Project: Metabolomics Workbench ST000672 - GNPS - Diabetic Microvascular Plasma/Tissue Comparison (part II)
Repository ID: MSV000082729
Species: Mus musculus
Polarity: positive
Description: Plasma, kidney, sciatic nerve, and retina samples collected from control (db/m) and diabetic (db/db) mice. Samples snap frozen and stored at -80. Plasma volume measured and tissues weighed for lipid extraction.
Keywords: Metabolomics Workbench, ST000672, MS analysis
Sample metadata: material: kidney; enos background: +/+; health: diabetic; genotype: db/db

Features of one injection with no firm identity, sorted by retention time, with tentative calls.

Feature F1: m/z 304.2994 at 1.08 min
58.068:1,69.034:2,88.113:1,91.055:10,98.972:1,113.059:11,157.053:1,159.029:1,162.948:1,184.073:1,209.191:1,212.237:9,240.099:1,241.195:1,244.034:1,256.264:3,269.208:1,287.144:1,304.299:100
The ion is C21H38N+. This scan alone may not settle the call.

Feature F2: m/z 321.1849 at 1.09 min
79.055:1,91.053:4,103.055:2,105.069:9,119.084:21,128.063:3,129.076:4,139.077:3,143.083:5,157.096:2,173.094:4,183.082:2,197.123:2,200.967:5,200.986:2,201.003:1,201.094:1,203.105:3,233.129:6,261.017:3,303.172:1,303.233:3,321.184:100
Ion formula probably C22H25O2+. This scan alone may not settle the call.

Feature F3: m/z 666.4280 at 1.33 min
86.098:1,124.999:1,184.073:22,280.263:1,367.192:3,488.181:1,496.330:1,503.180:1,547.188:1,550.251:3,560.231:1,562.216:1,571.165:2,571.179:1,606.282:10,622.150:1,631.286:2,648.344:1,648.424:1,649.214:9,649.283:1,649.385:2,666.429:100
Likely the lipid PC 25:1;O2 (C33H64NO10P, [M+H]+).

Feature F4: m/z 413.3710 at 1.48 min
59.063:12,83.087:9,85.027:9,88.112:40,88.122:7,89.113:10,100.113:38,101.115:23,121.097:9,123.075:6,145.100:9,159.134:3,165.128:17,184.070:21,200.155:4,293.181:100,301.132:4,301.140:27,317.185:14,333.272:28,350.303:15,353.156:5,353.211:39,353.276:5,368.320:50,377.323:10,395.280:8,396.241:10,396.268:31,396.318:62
By mass alone: 165.128 C11H17O+, 121.097 C4H13N2O2+, 100.113 C6H14N+, 88.112 C5H14N+.

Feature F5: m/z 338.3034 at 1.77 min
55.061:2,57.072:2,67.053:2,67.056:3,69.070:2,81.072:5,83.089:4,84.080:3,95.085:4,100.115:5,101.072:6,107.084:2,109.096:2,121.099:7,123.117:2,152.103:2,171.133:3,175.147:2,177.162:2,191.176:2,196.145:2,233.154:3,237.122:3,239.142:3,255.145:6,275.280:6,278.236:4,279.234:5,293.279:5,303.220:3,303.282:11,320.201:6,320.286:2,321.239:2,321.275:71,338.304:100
Ion formula probably C21H40NO2+.

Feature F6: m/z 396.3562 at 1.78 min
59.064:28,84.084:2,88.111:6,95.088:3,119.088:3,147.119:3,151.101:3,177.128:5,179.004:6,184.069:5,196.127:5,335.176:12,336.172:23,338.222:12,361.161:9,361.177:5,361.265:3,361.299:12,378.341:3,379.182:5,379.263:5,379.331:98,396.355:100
Ion formula probably C23H46N3O2+. Confidence 0.52.
Assigned peaks: 177.128 = C12H17O+ | 379.331 = C23H43N2O2+ (loss of NH3) | 396.355 = precursor

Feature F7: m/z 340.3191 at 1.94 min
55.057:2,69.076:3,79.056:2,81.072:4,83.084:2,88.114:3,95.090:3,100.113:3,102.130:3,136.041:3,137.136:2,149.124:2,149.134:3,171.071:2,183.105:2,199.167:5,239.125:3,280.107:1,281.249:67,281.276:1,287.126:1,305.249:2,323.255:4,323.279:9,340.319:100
Ion formula probably C21H42NO2+. This scan alone may not settle the call. Confidence 0.80.
Assigned peaks: 100.113 = C6H14N+ | 281.249 = C18H33O2+ (loss of C3H9N) | 340.319 = precursor

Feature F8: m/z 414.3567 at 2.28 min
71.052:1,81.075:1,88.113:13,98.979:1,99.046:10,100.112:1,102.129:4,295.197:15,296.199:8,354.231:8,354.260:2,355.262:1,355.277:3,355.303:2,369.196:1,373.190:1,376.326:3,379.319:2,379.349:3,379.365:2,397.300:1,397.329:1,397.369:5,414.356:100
Ion formula probably C24H48NO4+.

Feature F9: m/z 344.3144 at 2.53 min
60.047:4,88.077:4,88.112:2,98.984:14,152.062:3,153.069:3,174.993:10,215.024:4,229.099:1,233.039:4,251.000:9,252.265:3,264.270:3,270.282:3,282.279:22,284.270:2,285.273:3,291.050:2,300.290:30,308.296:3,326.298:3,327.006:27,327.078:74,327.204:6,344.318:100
Ion formula probably C20H42NO3+.

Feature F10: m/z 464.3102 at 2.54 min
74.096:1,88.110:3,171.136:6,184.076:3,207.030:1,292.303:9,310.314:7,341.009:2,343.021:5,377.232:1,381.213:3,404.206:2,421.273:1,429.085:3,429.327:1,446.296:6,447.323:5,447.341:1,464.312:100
Ion formula probably C23H47NO6P+. This scan alone may not settle the call.

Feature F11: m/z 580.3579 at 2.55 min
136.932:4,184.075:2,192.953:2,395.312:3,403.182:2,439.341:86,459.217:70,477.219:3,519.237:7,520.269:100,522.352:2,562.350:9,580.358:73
The ion is C28H55NO9P+.

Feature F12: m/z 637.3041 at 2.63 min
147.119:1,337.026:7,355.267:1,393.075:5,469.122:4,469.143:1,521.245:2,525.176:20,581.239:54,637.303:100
Ion formula probably C33H51O8P2+. Another ion of the same compound would help confirm this. Confidence 0.71.
Assigned peaks: 581.239 = C29H43O8P2+ (loss of C4H8) | 637.303 = precursor

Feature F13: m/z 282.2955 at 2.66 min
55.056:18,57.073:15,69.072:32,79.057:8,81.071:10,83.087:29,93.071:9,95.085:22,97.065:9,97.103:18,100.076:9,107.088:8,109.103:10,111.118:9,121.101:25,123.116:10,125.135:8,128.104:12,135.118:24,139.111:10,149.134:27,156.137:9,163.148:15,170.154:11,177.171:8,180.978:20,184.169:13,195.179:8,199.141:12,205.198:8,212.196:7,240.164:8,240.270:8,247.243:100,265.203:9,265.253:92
Unassigned.

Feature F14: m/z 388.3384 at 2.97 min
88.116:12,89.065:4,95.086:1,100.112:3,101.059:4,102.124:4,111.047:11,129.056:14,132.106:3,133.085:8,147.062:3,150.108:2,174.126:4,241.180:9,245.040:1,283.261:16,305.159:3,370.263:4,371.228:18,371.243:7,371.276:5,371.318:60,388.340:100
Ion formula probably C22H46NO4+. This scan alone may not settle the call.

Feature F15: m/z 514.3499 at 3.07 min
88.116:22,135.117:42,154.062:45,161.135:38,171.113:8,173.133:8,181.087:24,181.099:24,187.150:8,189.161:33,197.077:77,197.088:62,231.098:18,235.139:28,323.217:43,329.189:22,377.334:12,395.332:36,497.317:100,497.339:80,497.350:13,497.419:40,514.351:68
By mass alone: 173.133 C13H17+, 135.117 C10H15+.
